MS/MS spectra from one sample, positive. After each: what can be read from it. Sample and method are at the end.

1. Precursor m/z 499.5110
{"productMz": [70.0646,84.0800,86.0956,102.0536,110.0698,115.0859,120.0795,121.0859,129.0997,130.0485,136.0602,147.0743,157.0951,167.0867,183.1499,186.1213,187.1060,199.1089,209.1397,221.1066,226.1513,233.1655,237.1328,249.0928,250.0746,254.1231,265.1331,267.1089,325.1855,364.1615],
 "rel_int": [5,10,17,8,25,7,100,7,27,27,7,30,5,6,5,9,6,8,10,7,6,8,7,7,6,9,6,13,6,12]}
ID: Low-mass fragments fit 147.0743 C5H11N2O3+, 115.0859 C5H11N2O+, 102.0536 C4H8NO2+, 86.0956 C5H12N+, 84.0800 C5H10N+, 70.0646 C4H8N+. Often a marker: 86.0956 (leucine or isoleucine immonium); isomers are possible. No formula scored well. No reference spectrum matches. tR 163 s.

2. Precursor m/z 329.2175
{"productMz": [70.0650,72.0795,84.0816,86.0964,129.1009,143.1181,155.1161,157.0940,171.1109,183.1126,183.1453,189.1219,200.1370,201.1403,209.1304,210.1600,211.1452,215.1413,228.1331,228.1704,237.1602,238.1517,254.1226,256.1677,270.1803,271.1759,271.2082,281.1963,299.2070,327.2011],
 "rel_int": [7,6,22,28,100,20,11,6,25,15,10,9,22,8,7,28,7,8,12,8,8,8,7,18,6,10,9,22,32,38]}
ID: Losses from the precursor: CH2O to 299.2070. Low-mass fragments fit 86.0964 C5H12N+, 84.0816 C5H10N+, 72.0795 C4H10N+, 70.0650 C4H8N+. Often a marker: 86.0964 (leucine or isoleucine immonium), 84.0816 (lysine or pipecolate immonium); isomers are possible. Tentative formulas, best first: C15H29N4O4+ 0.15. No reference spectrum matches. tR 166 s.

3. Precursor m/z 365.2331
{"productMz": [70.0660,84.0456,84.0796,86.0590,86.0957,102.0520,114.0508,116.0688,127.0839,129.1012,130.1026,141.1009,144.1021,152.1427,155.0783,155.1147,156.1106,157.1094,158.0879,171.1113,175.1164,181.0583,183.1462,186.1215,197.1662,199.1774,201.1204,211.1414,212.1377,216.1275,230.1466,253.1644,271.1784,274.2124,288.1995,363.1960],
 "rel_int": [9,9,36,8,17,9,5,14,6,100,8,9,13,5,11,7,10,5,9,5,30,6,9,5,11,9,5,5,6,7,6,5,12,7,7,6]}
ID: Low-mass fragments fit 152.1427 C10H18N+, 116.0688 C5H10NO2+, 86.0957 C5H12N+, 86.0590 C4H8NO+, 84.0796 C5H10N+, 70.0660 C4H8N+. Often a marker: 86.0957 (leucine or isoleucine immonium), 84.0796 (lysine or pipecolate immonium); isomers are possible. No formula scored well. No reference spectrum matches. tR 176 s.

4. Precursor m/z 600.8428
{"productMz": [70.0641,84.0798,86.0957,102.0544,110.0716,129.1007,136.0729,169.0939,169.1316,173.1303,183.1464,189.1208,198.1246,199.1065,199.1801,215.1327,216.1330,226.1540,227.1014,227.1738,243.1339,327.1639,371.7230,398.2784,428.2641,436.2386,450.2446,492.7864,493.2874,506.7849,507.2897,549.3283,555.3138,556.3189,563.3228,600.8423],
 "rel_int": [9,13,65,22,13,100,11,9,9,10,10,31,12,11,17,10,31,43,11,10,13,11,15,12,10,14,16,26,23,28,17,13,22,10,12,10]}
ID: Low-mass fragments fit 102.0544 C4H8NO2+, 86.0957 C5H12N+, 84.0798 C5H10N+, 70.0641 C4H8N+. Often a marker: 86.0957 (leucine or isoleucine immonium); isomers are possible. No formula scored well. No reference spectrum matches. tR 194 s.

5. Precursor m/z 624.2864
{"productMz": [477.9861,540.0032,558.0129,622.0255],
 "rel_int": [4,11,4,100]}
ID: Ion formula probably C25H43N7NaO10+. This ion alone may not settle the call. Some main peaks are unassigned, so the spectrum may be mixed. tR 199 s.

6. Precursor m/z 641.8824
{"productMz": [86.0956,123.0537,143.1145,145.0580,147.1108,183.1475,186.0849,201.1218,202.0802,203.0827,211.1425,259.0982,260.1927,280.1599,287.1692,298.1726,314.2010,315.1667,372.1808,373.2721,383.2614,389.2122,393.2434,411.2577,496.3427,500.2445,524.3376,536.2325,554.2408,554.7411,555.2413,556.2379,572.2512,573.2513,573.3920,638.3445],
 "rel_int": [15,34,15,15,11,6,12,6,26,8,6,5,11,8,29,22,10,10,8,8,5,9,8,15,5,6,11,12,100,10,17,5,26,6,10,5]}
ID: Low-mass fragments fit 147.1108 C6H15N2O2+, 86.0956 C5H12N+. No formula scored well. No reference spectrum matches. tR 244 s.

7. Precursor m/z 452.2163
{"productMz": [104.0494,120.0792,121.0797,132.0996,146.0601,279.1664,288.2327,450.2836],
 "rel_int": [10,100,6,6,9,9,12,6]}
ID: Low-mass fragments fit 104.0494 C7H6N+. Tentative formulas, best first: C25H30N3O5+ 0.36. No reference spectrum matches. tR 269 s.

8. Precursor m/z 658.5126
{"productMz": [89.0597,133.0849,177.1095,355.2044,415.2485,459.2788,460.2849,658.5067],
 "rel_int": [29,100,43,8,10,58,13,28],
 "ion": ["C4H9O2+","C6H13O3+","C8H17O4+","","C18H39O10+","C20H43O11+","","C33H72NO11+ (precursor)"]}
ID: Ion formula probably C33H72NO11+. Confidence 0.78. tR 455 s.
Structure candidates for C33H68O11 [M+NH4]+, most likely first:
- C13-Alcohol-10-ethoxylate, CCCCCCCCCCCCCOCCOCCOCCOCCOCCOCCOCCOCCOCCOCCO (0.19)
- CCCCCCCCCCCC(C)OCCOCCOCCOCCOCCOCCOCCOCCOCCOCCO (0.06)
- something else (0.75)

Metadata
Organism or sample type: Mus musculus
Mass spectrometer: impact
Preparation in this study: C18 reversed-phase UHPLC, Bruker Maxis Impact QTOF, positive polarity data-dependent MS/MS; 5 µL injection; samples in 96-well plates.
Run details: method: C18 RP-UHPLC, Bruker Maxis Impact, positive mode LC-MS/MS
Tags: GNPS, Metabolomics, mus musculus
